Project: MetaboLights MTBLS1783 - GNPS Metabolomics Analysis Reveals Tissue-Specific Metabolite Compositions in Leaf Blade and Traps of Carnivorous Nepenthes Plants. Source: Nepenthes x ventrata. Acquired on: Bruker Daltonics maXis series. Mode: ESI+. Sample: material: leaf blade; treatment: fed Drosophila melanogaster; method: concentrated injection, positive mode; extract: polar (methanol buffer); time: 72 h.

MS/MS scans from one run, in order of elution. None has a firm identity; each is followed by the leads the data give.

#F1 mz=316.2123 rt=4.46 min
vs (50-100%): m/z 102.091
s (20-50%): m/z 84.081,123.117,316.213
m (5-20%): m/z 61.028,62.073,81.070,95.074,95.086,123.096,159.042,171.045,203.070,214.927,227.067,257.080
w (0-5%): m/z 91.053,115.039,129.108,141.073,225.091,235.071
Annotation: Likely formula C16H29NO5 ([M+H]+, ion C16H30NO5+). This scan alone may not settle the call.
Fragment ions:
316.213 precursor
123.117 C9H15+
115.039 C5H7O3+
102.091 C5H12NO+
95.086 C7H11+
84.081 C5H10N+
81.070 C6H9+
61.028 C2H5O2+
Structure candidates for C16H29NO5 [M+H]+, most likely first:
0.24 COC(=O)CCC(=O)OCCN1C(C)(C)CC(O)CC1(C)C
0.76 none of these

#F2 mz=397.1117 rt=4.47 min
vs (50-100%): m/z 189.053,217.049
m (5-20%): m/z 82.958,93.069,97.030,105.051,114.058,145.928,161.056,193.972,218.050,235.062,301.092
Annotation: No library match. No confident formula. Neutral losses: C6H12O6 to 217.049. Small ions: 93.069 C7H9+.

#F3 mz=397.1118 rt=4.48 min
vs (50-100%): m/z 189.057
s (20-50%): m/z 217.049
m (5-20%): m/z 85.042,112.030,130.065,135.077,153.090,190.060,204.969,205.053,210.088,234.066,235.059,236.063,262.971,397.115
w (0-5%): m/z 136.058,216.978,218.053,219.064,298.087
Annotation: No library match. No confident formula. Neutral losses: C6H10O5 to 235.059, C6H12O6 to 217.049. Small ions: 130.065 C9H8N+.

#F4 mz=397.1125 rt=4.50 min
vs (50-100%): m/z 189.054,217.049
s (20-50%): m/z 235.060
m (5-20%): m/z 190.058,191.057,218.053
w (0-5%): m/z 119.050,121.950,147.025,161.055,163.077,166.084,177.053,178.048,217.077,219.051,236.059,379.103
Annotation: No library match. No confident formula. Neutral losses: C6H10O5 to 235.060, C6H12O6 to 217.049.

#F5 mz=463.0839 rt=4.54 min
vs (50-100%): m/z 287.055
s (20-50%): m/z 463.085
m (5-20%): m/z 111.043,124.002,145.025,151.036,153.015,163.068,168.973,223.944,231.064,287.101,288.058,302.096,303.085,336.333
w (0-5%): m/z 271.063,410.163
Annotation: Likely formula C21H18O12 ([M+H]+, ion C21H19O12+). This scan alone may not settle the call.
Fragment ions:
463.085 precursor
303.085 C16H15O6+
287.055 C15H11O6+
231.064 C13H11O4+
111.043 C6H7O2+
Structure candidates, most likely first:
0.17 O=C(O)C1OC(Oc2cc3c(O)cc(O)cc3[o+]c2-c2ccc(O)c(O)c2)C(O)C(O)C1O as [M]+
0.13 Scutellarein-7-glucuronide, O=C(O)C1OC(Oc2cc3oc(-c4ccc(O)cc4)cc(=O)c3c(O)c2O)C(O)C(O)C1O as [M+H]+
0.03 O=C(O)C1OC(Oc2cc(-c3[o+]c4cc(O)cc(O)c4cc3O)ccc2O)C(O)C(O)C1O as [M]+
0.67 none of these

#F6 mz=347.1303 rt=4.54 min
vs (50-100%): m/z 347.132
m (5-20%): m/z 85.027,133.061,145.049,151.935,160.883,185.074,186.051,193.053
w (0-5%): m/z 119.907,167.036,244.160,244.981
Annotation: Best ion formula, uncertain: C15H23O9+. This scan alone may not settle the call.

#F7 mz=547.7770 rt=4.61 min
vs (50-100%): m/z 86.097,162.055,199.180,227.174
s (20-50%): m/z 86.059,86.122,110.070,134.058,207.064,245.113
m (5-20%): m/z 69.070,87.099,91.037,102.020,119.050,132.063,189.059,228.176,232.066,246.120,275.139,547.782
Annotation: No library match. No confident formula. Small ions: 110.070 C5H8N3+, 86.097 C5H12N+, 86.059 C4H8NO+, 69.070 C5H9+. Possible markers: 110.070 (histidine immonium), 86.097 (leucine or isoleucine immonium).

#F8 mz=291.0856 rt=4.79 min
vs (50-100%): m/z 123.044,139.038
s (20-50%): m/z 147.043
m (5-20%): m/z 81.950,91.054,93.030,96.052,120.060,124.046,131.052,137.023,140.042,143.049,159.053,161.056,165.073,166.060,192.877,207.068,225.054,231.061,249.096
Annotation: Tentatively epicatechin, Oc1cc(O)c2c(c1)OC(c1ccc(O)c(O)c1)C(O)C2 (C15H14O6, [M+H]+).
Fragment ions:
225.054 C14H9O3+ (loss of CH6O3)
147.043 C9H7O2+
143.049 C10H7O+
139.038 C7H7O3+
137.023 C7H5O3+
123.044 C7H7O2+
91.054 C7H7+
Structure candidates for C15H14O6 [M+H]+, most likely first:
0.58 epicatechin, Oc1cc(O)c2c(c1)OC(c1ccc(O)c(O)c1)C(O)C2
0.10 3`,4,4`,5,7-Pentahydroxyflavan, Oc1cc(O)c2c(c1)OC(c1ccc(O)c(O)c1)CC2O
0.32 none of these

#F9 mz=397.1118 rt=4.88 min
vs (50-100%): m/z 235.060
m (5-20%): m/z 190.063,217.050,236.061
w (0-5%): m/z 151.040,161.067,191.067,193.051,395.049,395.133,397.116
Annotation: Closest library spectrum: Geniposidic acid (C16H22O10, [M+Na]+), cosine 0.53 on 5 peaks; too weak to name it. No confident formula. Neutral losses: C6H10O5 to 235.060, C6H12O6 to 217.050.

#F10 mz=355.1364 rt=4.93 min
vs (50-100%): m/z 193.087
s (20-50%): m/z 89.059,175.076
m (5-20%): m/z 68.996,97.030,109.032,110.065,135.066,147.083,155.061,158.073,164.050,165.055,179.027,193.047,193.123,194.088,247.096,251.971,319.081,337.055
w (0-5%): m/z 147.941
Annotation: Composition C17H23O8+; not identified further. This scan alone may not settle the call.

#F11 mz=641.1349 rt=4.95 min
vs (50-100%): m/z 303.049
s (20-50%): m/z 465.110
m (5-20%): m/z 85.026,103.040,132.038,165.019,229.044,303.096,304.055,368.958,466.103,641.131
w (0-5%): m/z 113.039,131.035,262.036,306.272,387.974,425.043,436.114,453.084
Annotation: Likely formula C27H28O18 ([M+H]+, ion C27H29O18+). This scan alone may not settle the call.
Fragment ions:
641.131 precursor
368.958 C9H5O16+
303.049 C15H11O7+
165.019 C8H5O4+
Structure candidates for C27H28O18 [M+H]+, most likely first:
0.04 Nelumboside, O=C(O)C1OC(Oc2c(-c3ccc(O)c(O)c3)oc3cc(O)cc(O)c3c2=O)C(O)C(O)C1OC1OC(CO)C(O)C(O)C1O
0.03 O=C(O)C1OC(Oc2ccc(-c3oc4cc(O)cc(O)c4c(=O)c3OC3OC(C(O)CO)C(O)C3O)cc2O)C(O)C(O)C1O
0.03 O=C(O)C1OC(Oc2cc(O)c3c(=O)c(OC4OC(C(O)CO)C(O)C4O)c(-c4ccc(O)c(O)c4)oc3c2)C(O)C(O)C1O
0.90 none of these

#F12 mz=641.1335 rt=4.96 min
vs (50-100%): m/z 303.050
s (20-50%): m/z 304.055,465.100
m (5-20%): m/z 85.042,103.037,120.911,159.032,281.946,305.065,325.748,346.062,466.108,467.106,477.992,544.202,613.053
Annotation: Likely formula C27H28O18 ([M+H]+, ion C27H29O18+). Likely class: Flavonoids.
Fragment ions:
466.108 C21H22O12+•
465.100 C21H21O12+
305.065 C15H13O7+
303.050 C15H11O7+
Structure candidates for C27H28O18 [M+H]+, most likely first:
0.05 Nelumboside, O=C(O)C1OC(Oc2c(-c3ccc(O)c(O)c3)oc3cc(O)cc(O)c3c2=O)C(O)C(O)C1OC1OC(CO)C(O)C(O)C1O
0.04 O=C(O)C1OC(Oc2ccc(-c3oc4cc(O)cc(O)c4c(=O)c3OC3OC(C(O)CO)C(O)C3O)cc2O)C(O)C(O)C1O
0.03 O=C(O)C1OC(Oc2cc(O)c3c(=O)c(OC4OC(C(O)CO)C(O)C4O)c(-c4ccc(O)c(O)c4)oc3c2)C(O)C(O)C1O
0.03 O=C(O)C1OC(Oc2c(-c3ccc(OC4OC(CO)C(O)C(O)C4O)c(O)c3)oc3cc(O)cc(O)c3c2=O)C(O)C(O)C1O (in silico)
0.85 none of these

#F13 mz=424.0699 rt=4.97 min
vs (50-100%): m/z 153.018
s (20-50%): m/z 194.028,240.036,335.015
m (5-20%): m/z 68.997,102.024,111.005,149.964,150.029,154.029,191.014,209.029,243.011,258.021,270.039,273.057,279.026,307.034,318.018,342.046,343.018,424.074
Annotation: Likely formula C18H17NO9S ([M+H]+, ion C18H18NO9S+). This scan alone may not settle the call.
Fragment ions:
273.057 C15H13O3S+
270.039 C14H8NO5+
258.021 C13H8NO3S+
243.011 C13H7O3S+
240.036 C6H10NO9+
209.029 C6H9O8+
194.028 C5H8NO7+
153.018 C7H5O4+
68.997 C3HO2+

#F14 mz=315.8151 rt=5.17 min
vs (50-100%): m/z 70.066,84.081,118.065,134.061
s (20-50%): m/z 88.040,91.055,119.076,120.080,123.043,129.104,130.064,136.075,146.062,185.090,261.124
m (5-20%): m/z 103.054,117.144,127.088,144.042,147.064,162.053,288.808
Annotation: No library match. No confident formula. Small ions: 103.054 C8H7+, 91.055 C7H7+, 84.081 C5H10N+, 70.066 C4H8N+. Possible markers: 91.055 (benzyl or tropylium), 84.081 (lysine or pipecolate immonium), 70.066 (proline immonium).

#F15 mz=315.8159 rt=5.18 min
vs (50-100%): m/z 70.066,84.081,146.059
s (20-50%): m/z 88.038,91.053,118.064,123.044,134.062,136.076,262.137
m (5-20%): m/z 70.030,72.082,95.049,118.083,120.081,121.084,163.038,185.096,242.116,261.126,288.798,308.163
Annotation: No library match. No confident formula. Small ions: 95.049 C6H7O+, 91.053 C7H7+, 84.081 C5H10N+. Possible markers: 91.053 (benzyl or tropylium), 84.081 (lysine or pipecolate immonium).
